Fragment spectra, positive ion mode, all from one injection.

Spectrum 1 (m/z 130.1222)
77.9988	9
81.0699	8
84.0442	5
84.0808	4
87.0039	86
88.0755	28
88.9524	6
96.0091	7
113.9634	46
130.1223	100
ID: Precursor loses C3H6 to 88.0755. Ion C7H16NO+, likely [M+H]+ of C7H15NO; structure open. Some main peaks are unassigned, so the spectrum may be mixed. It comes off at 2.2 min.

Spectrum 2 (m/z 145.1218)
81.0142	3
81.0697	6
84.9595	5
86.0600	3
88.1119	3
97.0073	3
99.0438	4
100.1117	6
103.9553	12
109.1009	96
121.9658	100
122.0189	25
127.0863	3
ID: Precursor loses 2 H2O to 109.1009. Fragment formulas: 109.1009 C8H13+, 81.0697 C6H9+. Ion C8H17O2+, likely [M+H]+ of C8H16O2; structure open. Some main peaks are unassigned, so the spectrum may be mixed. It comes off at 2.2 min.

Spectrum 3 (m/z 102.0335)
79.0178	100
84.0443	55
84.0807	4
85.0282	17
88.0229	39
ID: No confident formula. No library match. It comes off at 2.2 min.

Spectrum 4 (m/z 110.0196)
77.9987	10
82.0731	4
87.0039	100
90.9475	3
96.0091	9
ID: Probably not a sample metabolite as such: magnesium adduct ion, MgC2H4N3O+. This scan alone may not settle the call. Estimated probability 0.90. It comes off at 2.2 min.

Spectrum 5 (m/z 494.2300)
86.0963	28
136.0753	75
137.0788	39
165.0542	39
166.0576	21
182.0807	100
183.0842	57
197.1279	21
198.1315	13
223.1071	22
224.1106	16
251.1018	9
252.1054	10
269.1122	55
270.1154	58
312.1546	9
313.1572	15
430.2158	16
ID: Precursor loses CH2O2 + H2O to 430.2158. Main product ions: 182.0807 C9H12NO3+, 136.0753 C8H10NO+. Best ion formula, uncertain: C24H36N3O6S+. Estimated probability 0.83. It comes off at 2.2 min.

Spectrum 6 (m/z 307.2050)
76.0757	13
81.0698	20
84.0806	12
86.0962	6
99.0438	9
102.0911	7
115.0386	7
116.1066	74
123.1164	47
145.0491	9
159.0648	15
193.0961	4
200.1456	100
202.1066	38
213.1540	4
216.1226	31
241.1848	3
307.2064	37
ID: Low-mass fragments fit 123.1164 C9H15+, 116.1066 C6H14NO+, 84.0806 C5H10N+, 81.0698 C6H9+, 76.0757 C3H10NO+. No confident formula. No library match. It comes off at 2.2 min.

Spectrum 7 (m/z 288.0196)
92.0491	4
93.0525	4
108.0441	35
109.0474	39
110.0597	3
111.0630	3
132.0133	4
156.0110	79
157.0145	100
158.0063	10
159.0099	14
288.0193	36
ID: [M+H]+ of C10H10ClN3O3S, probably Cc1onc(NS(=O)(=O)c2ccc(N)cc2)c1Cl. Estimated probability 0.73. It comes off at 2.3 min.
Ranked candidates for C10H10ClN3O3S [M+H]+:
  Cc1onc(NS(=O)(=O)c2ccc(N)cc2)c1Cl 0.73
  not listed 0.27

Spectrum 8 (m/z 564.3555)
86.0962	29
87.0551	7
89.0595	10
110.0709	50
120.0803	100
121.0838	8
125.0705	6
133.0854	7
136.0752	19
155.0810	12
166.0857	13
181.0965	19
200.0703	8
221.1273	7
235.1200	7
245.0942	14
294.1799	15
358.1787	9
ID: The ion is C24H54NO13+. Class: Organooxygen compounds. This scan alone may not settle the call. Estimated probability 0.93. It comes off at 2.3 min.

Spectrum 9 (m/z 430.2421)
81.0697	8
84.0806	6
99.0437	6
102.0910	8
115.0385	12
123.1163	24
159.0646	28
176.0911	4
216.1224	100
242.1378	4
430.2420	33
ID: Peaks explained: 216.1224 C10H18NO4+, 159.0646 C7H11O4+, 123.1163 C9H15+, 115.0385 C5H7O3+. [M+H]+ of C21H35NO8, probably COC(=O)CCC(=O)OCCN1C(C)(C)CC(OC(=O)CCC(=O)OC)CC1(C)C. Estimated probability 0.78. It comes off at 2.4 min.
Ranked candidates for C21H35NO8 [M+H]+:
  COC(=O)CCC(=O)OCCN1C(C)(C)CC(OC(=O)CCC(=O)OC)CC1(C)C 0.78
  not listed 0.22

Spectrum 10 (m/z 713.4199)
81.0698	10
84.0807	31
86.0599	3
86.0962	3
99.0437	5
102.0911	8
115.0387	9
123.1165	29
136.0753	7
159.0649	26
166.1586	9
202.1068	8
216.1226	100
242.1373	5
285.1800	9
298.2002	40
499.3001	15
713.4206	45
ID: Assigned ions: 298.2002 C16H28NO4+, 216.1226 C10H18NO4+. Best ion formula, uncertain: C36H61N2O12+. Estimated probability 0.67. It comes off at 2.5 min.

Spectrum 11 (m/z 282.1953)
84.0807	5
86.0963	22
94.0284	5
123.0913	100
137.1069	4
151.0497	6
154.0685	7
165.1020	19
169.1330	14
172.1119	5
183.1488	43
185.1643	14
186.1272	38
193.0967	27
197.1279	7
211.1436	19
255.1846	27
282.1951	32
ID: Precursor loses HCN to 255.1846. The ion is C18H24N3+. This scan alone may not settle the call. Estimated probability 0.94. It comes off at 2.5 min.

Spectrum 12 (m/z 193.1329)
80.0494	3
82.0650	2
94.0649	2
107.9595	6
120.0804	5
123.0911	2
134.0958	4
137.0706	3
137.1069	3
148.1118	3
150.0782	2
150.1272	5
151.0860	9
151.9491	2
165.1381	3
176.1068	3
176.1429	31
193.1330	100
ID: Precursor loses CO to 165.1381, C3H6 to 151.0860, HNCO to 150.1272, CH3NO to 148.1118. Fragments: 151.0860 C8H11N2O+, 150.1272 C10H16N+. Ion C11H17N2O+, likely [M+H]+ of C11H16N2O; structure open. It comes off at 2.5 min.

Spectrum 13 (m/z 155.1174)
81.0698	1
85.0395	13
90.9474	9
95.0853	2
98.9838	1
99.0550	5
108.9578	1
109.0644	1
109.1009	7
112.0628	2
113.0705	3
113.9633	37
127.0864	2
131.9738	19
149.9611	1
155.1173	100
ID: Precursor loses C4H8 to 99.0550. The ion is C8H15N2O+. This ion alone may not settle the call. It comes off at 2.5 min.

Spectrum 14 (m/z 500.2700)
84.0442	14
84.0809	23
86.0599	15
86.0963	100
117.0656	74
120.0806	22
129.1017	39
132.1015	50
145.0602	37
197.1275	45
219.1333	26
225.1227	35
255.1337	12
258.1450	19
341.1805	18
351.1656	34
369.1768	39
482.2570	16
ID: Fragment formulas: 117.0656 C4H9N2O2+, 86.0963 C5H12N+. Best ion formula, uncertain: C22H38N5O8+. Estimated probability 0.67. It comes off at 2.6 min.

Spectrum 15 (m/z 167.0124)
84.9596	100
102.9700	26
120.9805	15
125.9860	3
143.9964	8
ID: Reads as inorganic or metal-containing ion. Estimated probability 0.80. It comes off at 2.6 min.

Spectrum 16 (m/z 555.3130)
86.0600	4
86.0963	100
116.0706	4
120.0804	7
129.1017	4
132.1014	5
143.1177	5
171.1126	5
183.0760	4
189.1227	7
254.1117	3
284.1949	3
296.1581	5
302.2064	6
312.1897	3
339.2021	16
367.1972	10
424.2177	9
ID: Fragments: 339.2021 C16H27N4O4+, 86.0963 C5H12N+. Ion C25H43N6O8+, likely [M+H]+ of C25H42N6O8; structure open. Estimated probability 0.74. It comes off at 2.6 min.

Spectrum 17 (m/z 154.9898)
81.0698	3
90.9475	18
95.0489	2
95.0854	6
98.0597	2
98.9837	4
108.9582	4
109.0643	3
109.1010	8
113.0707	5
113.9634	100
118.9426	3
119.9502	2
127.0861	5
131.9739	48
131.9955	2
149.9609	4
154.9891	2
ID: Reads as inorganic or metal-containing ion. Estimated probability 0.80. It comes off at 2.6 min.

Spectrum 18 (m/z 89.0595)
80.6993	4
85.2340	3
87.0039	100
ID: Best ion formula, uncertain: C4H9O2+. This scan alone may not settle the call. It comes off at 2.7 min.

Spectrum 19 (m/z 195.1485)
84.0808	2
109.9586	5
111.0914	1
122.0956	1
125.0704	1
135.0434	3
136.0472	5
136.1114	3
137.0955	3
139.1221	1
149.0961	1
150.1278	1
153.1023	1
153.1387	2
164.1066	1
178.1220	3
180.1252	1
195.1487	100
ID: Precursor loses NH3 to 178.1220, CH5N to 164.1066, C2H2O to 153.1387, C3H6 to 153.1023. Fragment formulas: 178.1220 C11H16NO+, 137.0955 C9H13O+, 136.1114 C9H14N+, 84.0808 C5H10N+. Best ion formula, uncertain: C11H19N2O+. Estimated probability 0.57. It comes off at 2.7 min.

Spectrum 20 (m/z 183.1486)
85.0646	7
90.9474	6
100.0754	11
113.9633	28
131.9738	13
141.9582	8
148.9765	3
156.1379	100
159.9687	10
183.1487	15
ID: Precursor loses HCN to 156.1379. Ion C10H19N2O+, likely [M+H]+ of C10H18N2O; structure open. This scan alone may not settle the call. Estimated probability 0.89. It comes off at 2.7 min.

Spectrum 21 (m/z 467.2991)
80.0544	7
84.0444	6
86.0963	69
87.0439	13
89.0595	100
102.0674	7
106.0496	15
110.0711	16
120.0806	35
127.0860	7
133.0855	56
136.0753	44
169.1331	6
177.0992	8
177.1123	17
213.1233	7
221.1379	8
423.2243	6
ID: Low-mass fragments fit 136.0753 C8H10NO+, 133.0855 C6H13O3+, 120.0806 C8H10N+, 89.0595 C4H9O2+, 86.0963 C5H12N+. Commonly read as 136.0753 (tyrosine immonium), 133.0855 (polyethylene glycol unit), 120.0806 (phenylalanine immonium), though other structures fit. No confident formula. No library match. It comes off at 2.7 min.

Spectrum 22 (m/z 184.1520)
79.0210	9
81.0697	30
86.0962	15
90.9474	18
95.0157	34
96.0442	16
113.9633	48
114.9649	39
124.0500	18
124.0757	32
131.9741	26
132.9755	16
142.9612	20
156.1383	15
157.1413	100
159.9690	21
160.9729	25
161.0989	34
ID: Precursor loses HCN to 157.1413. Best ion formula, uncertain: C10H19N2O+. What was isolated is the M+1 isotope of that ion. It comes off at 2.8 min.

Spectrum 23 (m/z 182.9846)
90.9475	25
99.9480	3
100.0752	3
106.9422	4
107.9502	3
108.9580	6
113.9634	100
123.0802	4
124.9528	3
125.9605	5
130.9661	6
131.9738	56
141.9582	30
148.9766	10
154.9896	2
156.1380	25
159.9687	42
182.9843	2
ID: Reads as inorganic or metal-containing ion. Estimated probability 0.80. It comes off at 2.8 min.

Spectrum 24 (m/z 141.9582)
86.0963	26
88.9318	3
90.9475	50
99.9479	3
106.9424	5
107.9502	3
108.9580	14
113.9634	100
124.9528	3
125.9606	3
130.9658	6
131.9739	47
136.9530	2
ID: Reads as inorganic or metal-containing ion. Estimated probability 0.80. It comes off at 2.8 min.

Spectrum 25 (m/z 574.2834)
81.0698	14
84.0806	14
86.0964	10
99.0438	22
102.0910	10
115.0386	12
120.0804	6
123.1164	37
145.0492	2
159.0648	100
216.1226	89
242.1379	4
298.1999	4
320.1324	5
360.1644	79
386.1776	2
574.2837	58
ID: Best ion formula, uncertain: C27H44NO12+. Estimated probability 0.78. It comes off at 2.9 min.

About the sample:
Species: Homo sapiens
MS platform: Q Exactive
Preparation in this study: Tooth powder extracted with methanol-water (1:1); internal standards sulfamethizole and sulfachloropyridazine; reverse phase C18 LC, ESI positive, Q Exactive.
Clinical group: no disease reported
Method: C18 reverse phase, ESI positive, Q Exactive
Material: tooth powder
Extract: methanol-water (1:1)
Data set: phase2 1000 teeth
Accession: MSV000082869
